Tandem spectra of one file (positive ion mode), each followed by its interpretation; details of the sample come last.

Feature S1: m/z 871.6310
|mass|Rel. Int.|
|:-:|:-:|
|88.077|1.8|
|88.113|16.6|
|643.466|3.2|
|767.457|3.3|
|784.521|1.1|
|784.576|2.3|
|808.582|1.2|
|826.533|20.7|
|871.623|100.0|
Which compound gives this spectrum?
By mass alone: 88.113 C5H14N+, 88.077 C4H10NO+. Formula: undetermined. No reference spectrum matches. It comes off at 341 s.

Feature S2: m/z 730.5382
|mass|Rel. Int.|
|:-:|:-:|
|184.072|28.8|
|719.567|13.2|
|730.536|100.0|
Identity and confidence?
Likely formula C40H76NO8P ([M+H]+, ion C40H77NO8P+). It comes off at 338 s.
Fragment ions: 730.536 C40H77NO8P+ precursor; 184.072 C5H15NO4P+

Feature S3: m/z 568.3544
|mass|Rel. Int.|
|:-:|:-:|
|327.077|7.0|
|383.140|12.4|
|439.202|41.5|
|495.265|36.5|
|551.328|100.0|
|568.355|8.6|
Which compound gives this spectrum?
Likely formula C34H47O4P ([M+NH4]+, ion C34H51NO4P+). It comes off at 340 s.
Possible structures for C34H47O4P [M+NH4]+ (probability): bis(2,4-ditert-butylphenyl) phenyl phosphate, CC(C)(C)c1ccc(OP(=O)(Oc2ccccc2)Oc2ccc(C(C)(C)C)cc2C(C)(C)C)c(C(C)(C)C)c1: 22%; CC(C)(C)c1ccc(OP(=O)(Oc2ccc(C(C)(C)C)cc2)Oc2ccc(C(C)(C)C)cc2C(C)(C)C)cc1 (in silico): 12%; none of these: 66%
Fragment ions: 568.355 C34H51NO4P+ precursor; 551.328 C34H48O4P+; 495.265 C30H40O4P+; 439.202 C26H32O4P+; 383.140 C22H24O4P+; 327.077 C18H16O4P+

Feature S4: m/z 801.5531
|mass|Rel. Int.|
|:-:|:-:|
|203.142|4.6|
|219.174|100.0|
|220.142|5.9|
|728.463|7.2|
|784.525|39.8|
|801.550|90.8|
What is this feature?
Tentatively Irganox 3114, CC(C)(C)c1cc(Cn2c(=O)n(Cc3cc(C(C)(C)C)c(O)c(C(C)(C)C)c3)c(=O)n(Cc3cc(C(C)(C)C)c(O)c(C(C)(C)C)c3)c2=O)cc(C(C)(C)C)c1O (C48H69N3O6, [M+NH4]+). It comes off at 338 s.
Possible structures for C48H69N3O6 [M+NH4]+ (probability): Irganox 3114, CC(C)(C)c1cc(Cn2c(=O)n(Cc3cc(C(C)(C)C)c(O)c(C(C)(C)C)c3)c(=O)n(Cc3cc(C(C)(C)C)c(O)c(C(C)(C)C)c3)c2=O)cc(C(C)(C)C)c1O: 66%; none of these: 34%
Fragment ions: 801.550 C48H73N4O6+ precursor; 784.525 C48H70N3O6+; 728.463 C44H62N3O6+; 219.174 C15H23O+; 203.142 C14H19O+

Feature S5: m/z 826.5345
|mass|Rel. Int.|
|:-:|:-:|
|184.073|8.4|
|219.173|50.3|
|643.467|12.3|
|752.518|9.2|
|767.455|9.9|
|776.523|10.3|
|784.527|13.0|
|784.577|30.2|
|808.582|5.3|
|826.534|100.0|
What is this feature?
Likely formula C46H78NO8P ([M+Na]+, ion C46H78NNaO8P+). This scan alone may not settle the call. It comes off at 341 s.

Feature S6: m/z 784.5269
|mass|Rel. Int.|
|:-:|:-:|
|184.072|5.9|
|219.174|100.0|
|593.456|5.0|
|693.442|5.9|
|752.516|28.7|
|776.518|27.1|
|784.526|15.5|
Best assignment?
Tentatively Irganox 3114, CC(C)(C)c1cc(Cn2c(=O)n(Cc3cc(C(C)(C)C)c(O)c(C(C)(C)C)c3)c(=O)n(Cc3cc(C(C)(C)C)c(O)c(C(C)(C)C)c3)c2=O)cc(C(C)(C)C)c1O (C48H69N3O6, [M+H]+). It comes off at 341 s.
Possible structures for C48H69N3O6 [M+H]+ (probability): Irganox 3114, CC(C)(C)c1cc(Cn2c(=O)n(Cc3cc(C(C)(C)C)c(O)c(C(C)(C)C)c3)c(=O)n(Cc3cc(C(C)(C)C)c(O)c(C(C)(C)C)c3)c2=O)cc(C(C)(C)C)c1O: 67%; none of these: 33%
Fragment ions: 784.526 C48H70N3O6+ precursor; 219.174 C15H23O+; 184.072 C7H10N3O3+

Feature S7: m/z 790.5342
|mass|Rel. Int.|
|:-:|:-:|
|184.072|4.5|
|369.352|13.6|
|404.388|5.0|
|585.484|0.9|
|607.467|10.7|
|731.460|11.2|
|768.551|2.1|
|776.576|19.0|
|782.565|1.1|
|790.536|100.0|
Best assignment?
Ion formula probably C43H78NNaO8P+. This scan alone may not settle the call. It comes off at 362 s.
Fragment ions: 790.536 C43H78NNaO8P+ precursor; 731.460 C40H69NaO8P+

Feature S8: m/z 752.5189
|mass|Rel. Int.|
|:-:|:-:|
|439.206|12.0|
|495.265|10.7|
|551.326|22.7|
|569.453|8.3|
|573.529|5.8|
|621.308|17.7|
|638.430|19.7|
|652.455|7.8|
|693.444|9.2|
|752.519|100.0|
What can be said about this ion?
Ion formula probably C40H76NNaO8P+. It comes off at 340 s.

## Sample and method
Organism: Mus musculus
Sample metadata: material: plasma; treatment: maternal control diet, no BPA; time: 10 months
Dataset: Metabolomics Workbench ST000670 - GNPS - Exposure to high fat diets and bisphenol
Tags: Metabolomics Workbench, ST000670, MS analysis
